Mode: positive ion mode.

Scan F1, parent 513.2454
strong (>30%): 513.2458 [C27H38NaO8+ (precursor)]
medium (5-30%): 105.0705 [C8H9+] 198.0877 241.1949 [C18H25+] 355.2631 356.2666
weak (<5%): 89.0605 100.1129 101.0603 [C5H9O2+] 110.0717 121.0652 [C8H9O+] 133.0859 135.0808 [C9H11O+] 152.0817 156.0768 173.0961 [C12H13O+] 180.0777 193.0864 [C11H13O3+] 199.0911 209.1171 [C12H17O3+] 213.1640 [C16H21+] 242.1976 245.1534 [C16H21O2+] 269.1897 [C19H25O+] 287.2006 [C19H27O2+] 327.0517 337.1393 337.2541 [C24H33O+] 353.2486 [C24H33O2+] 363.3045 373.2731 381.3139 443.2767 453.2259 [C25H34NaO6+] 471.2708
-> Tentative composition C27H38NaO8+. A better scan would help confirm this. Eluted at 10.2 min.

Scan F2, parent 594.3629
strong (>30%): 117.0550 [C5H9O3+] 162.0762 [C6H12NO4+] 173.0962 [C12H13O+] 319.2422 [C24H31+] 337.2527 [C24H33O+] 498.3214 [C30H44NO5+]
medium (5-30%): 114.0555 [C5H8NO2+] 115.0757 [C6H11O2+] 135.0809 [C9H11O+] 159.0653 [C7H11O4+] 159.1173 [C12H15+] 191.1073 [C12H15O2+] 199.1479 [C15H19+] 209.1167 209.1331 [C16H17+] 213.1642 [C16H21+] 223.1483 [C17H19+] 227.1431 [C16H19O+] 227.1785 229.1597 [C16H21O+] 244.1182 [C11H18NO5+] 251.1274 [C14H19O4+] 267.1355 293.2261 [C22H29+] 295.2418 [C22H31+] 320.2455 338.2564 355.2630 [C24H35O2+] 366.2795 [C25H36NO+] 394.2744 [C23H38O5+•] 395.2770 412.2836 418.1619 436.1735 [C22H28O9+•] 499.3259 592.2965
-> Tentative composition C32H52NO9+. Eluted at 10.2 min.

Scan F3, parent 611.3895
strong (>30%): 162.0762 [C6H12NO4+] 319.2423 [C24H31+] 337.2528 498.3213 [C30H44NO5+] 499.3244
medium (5-30%): 114.0556 [C5H8NO2+] 115.0759 [C6H11O2+] 121.0653 [C8H9O+] 181.0863 [C10H13O3+] 209.1330 [C16H17+] 213.1642 [C16H21+] 227.1438 [C16H19O+] 227.1789 [C17H23+] 244.1181 [C11H18NO5+] 293.2271 [C22H29+] 320.2455 338.2560 355.2634 [C24H35O2+] 366.2798 394.2740 [C23H38O5+•] 395.2773 500.3268 525.2839 [C26H41N2O9+]
weak (<5%): 135.0806 [C9H11O+] 159.1168 [C12H15+] 173.0955 193.0499 [C10H9O4+] 199.1485 [C15H19+] 227.0834 241.1954 [C18H25+]
-> C32H55N2O9+; most likely C32H51NO9 as [M+NH4]+. No structure assigned. Eluted at 10.2 min.

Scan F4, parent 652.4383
strong (>30%): 282.1813 [C14H24N3O3+] 310.1763 [C15H24N3O4+] 322.2126 [C17H28N3O3+] 395.2653 [C20H35N4O4+] 423.2599
medium (5-30%): 86.0972 [C5H12N+] 181.1337 [C10H17N2O+] 185.1651 [C10H21N2O+] 209.1292 [C11H17N2O2+] 213.1599 [C11H21N2O2+] 215.1392 [C10H19N2O3+] 253.2274 [C15H29N2O+] 281.2224 [C16H29N2O2+] 283.1828 311.1794 323.2155 350.2442 [C19H32N3O3+] 364.2227 378.2387 [C20H32N3O4+] 379.2419 393.2859 396.2687 409.2398 [C15H33N6O7+] 421.2808 424.2630 449.3123 [C24H41N4O4+] 477.3069 478.3102 491.3236 [C26H43N4O5+] 494.3333 508.3495 [C26H46N5O5+] 522.3287 [C26H44N5O6+] 523.3312 590.3919 [C31H52N5O6+] 607.4178 [C31H55N6O6+] 608.4207
-> C32H58N7O7+; most likely C32H54N6O7 as [M+NH4]+. No structure assigned. Eluted at 10.2 min.

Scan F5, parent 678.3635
strong (>30%): 135.0809 [C9H11O+] 209.1175 [C12H17O3+]
medium (5-30%): 136.0841 173.0963 [C12H13O+] 210.1209 325.1801 [C21H25O3+] 493.2584 [C30H37O6+] 494.2615
weak (<5%): 326.1832
-> Tentatively CC(C)(c1ccc(OCC(O)CO)cc1)c1ccc(OCC(O)COc2ccc(C(C)(C)c3ccc(OCC(O)CO)cc3)cc2)cc1 (C39H48O9, [M+NH4]+). Eluted at 10.2 min.
Possible structures for C39H48O9 [M+NH4]+ (probability): 0.56 CC(C)(c1ccc(OCC(O)CO)cc1)c1ccc(OCC(O)COc2ccc(C(C)(C)c3ccc(OCC(O)CO)cc3)cc2)cc1 | 0.09 COC(O)COc1ccc(C(C)(C)c2ccc(OCC(O)COc3ccc(C(C)(C)c4ccc(OCC(O)OC)cc4)cc3)cc2)cc1 | 0.35 none of these

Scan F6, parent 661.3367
strong (>30%): 135.0809 [C9H11O+] 209.1175 [C12H17O3+]
medium (5-30%): 134.0969 136.0842 173.0963 [C12H13O+] 210.1209 325.1800 [C21H25O3+] 493.2584 [C30H37O6+] 659.4003
weak (<5%): 326.1834
-> Tentatively CC(C)(c1ccc(OCC(O)CO)cc1)c1ccc(OCC(O)COc2ccc(C(C)(C)c3ccc(OCC(O)CO)cc3)cc2)cc1 (C39H48O9, [M+H]+). Eluted at 10.2 min.
Possible structures for C39H48O9 [M+H]+ (probability): 0.66 CC(C)(c1ccc(OCC(O)CO)cc1)c1ccc(OCC(O)COc2ccc(C(C)(C)c3ccc(OCC(O)CO)cc3)cc2)cc1 | 0.11 COC(O)COc1ccc(C(C)(C)c2ccc(OCC(O)COc3ccc(C(C)(C)c4ccc(OCC(O)OC)cc4)cc3)cc2)cc1 | 0.23 none of these

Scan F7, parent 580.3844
strong (>30%): 115.0758 [C6H11O2+] 130.0868 [C6H12NO2+] 319.2422 337.2527 412.2848 [C23H40O6+•] 466.3317 [C30H44NO3+] 467.3349 484.3421 [C30H46NO4+]
medium (5-30%): 76.0403 [C2H6NO2+] 114.0555 [C5H8NO2+] 148.0972 [C6H14NO3+] 158.0813 [C7H12NO3+] 173.0959 [C12H13O+] 199.1484 [C15H19+] 209.1335 [C16H17+] 211.1489 [C16H19+] 213.1642 [C16H21+] 227.1430 [C16H19O+] 227.1778 230.1394 [C11H20NO4+] 293.2269 [C22H29+] 295.2419 [C22H31+] 320.2460 338.2563 355.2629 [C24H35O2+] 366.2787 394.2743 [C23H38O5+•] 413.2889 485.3446 526.3527 [C32H48NO5+] 527.3555 544.3638 [C32H50NO6+] 562.3743 [C32H52NO7+]
weak (<5%): 159.1170 [C12H15+] 189.0759 [C8H13O5+] 335.2376
-> C32H54NO8+; most likely C32H53NO8 as [M+H]+. No structure assigned. Class: Steroids and steroid derivatives. Eluted at 10.2 min.

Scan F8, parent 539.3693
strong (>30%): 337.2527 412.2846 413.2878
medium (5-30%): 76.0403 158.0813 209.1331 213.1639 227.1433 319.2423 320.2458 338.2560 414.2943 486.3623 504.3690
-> C29H51N2O7+; most likely C29H47NO7 as [M+NH4]+. No structure assigned. Eluted at 10.2 min.

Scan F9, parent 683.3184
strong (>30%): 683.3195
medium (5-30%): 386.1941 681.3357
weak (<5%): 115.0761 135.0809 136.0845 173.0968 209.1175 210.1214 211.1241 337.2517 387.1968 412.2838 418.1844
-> Ion formula C39H48NaO9+; adduct and structure open. This ion alone may not settle the call. Eluted at 10.2 min.

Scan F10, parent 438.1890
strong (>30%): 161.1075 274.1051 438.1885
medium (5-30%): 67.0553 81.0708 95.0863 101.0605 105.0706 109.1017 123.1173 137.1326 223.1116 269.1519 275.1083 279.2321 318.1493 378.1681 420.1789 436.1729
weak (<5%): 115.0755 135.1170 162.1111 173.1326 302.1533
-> By mass alone: 161.1075 C10H13N2+, 137.1326 C10H17+, 123.1173 C9H15+, 109.1017 C8H13+, 105.0706 C8H9+, 101.0605 C5H9O2+, 95.0863 C7H11+, 81.0708 C6H9+. Formula: undetermined. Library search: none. Eluted at 10.2 min.

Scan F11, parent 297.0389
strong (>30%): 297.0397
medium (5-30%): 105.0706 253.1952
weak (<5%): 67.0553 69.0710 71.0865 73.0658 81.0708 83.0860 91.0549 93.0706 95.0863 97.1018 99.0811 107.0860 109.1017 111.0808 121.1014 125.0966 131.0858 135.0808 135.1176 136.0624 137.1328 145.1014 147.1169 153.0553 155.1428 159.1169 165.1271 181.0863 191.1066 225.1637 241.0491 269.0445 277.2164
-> Losses from the precursor: CO to 269.0445. By mass alone: 153.0553 C8H9O3+, 111.0808 C7H11O+, 99.0811 C6H11O+, 95.0863 C7H11+, 93.0706 C7H9+, 91.0549 C7H7+, 83.0860 C6H11+, 81.0708 C6H9+, 73.0658 C4H9O+, 71.0865 C5H11+. Formula: undetermined. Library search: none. Eluted at 10.3 min.

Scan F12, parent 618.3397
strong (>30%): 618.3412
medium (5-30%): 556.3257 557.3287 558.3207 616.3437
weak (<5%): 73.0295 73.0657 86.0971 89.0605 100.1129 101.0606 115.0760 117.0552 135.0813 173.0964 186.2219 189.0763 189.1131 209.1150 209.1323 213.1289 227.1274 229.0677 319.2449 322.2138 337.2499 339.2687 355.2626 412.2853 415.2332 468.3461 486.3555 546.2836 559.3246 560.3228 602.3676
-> Tentative composition C32H53KNO8+. This ion alone may not settle the call. Eluted at 10.3 min.

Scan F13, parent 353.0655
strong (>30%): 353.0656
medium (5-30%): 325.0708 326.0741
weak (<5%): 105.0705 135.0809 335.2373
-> Losses from the precursor: CO to 325.0708. By mass alone: 105.0705 C8H9+. Candidate ion formulas, none certain: C19H13O7+, score 0.76. Top candidate: [M+H]+ of C19H12O7. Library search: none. Eluted at 10.3 min.

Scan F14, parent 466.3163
strong (>30%): 335.2372 [C24H31O+] 353.2476 [C24H33O2+] 371.2581 [C24H35O3+]
medium (5-30%): 227.0833 317.2272 [C24H29+] 336.2404 354.2509 355.2617 372.2617 413.2682 [C26H37O4+] 431.2787 [C26H39O5+]
weak (<5%): 414.2713
-> C26H44NO6+; most likely C26H40O6 as [M+NH4]+. No structure assigned. Class: Steroids and steroid derivatives. Eluted at 10.3 min.

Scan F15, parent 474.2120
strong (>30%): 55.0190 60.0567 73.0659 [C4H9O+] 89.0605 [C4H9O2+] 100.1128 [C6H14N+] 105.0707 [C8H9+] 119.0496 [C8H7O+] 133.0654 [C9H9O+] 133.1015 [C10H13+] 135.0812 [C9H11O+] 161.0963 [C11H13O+] 173.0965 [C12H13O+] 211.1114 [C15H15O+] 213.1273 [C15H17O+] 239.1068 [C16H15O2+] 265.1220 [C18H17O2+] 283.1327 [C18H19O3+] 293.1168 [C19H17O3+] 318.1497 325.1422 336.1596 [C21H22NO3+] 346.1436 [C22H20NO3+] 353.1760 [C22H25O4+] 355.2628 364.1547 [C22H22NO4+] 396.1808 [C23H26NO5+]
medium (5-30%): 157.1017 [C12H13+] 171.0799 185.1324 [C14H17+] 253.1218 [C17H17O2+] 308.1649 [C20H22NO2+] 319.1277 [C13H21NO8+•] 356.2658 378.1718 [C23H24NO4+] 397.1836 472.2747
-> Tentative composition C25H32NO8+. Eluted at 10.3 min.

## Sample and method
Sample origin: Fusarium fujikuroi
Mass spectrometer: Q Exactive
Study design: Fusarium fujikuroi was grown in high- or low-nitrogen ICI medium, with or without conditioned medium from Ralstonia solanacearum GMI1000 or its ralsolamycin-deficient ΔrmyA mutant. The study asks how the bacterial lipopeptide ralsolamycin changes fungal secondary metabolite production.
Sample: material: culture extract; medium: low-nitrogen ICI medium (6 mM NH4NO3); treatment: conditioned medium of R. solanacearum GMI1000 (ralsolamycin producer)
Dataset: Fusarium
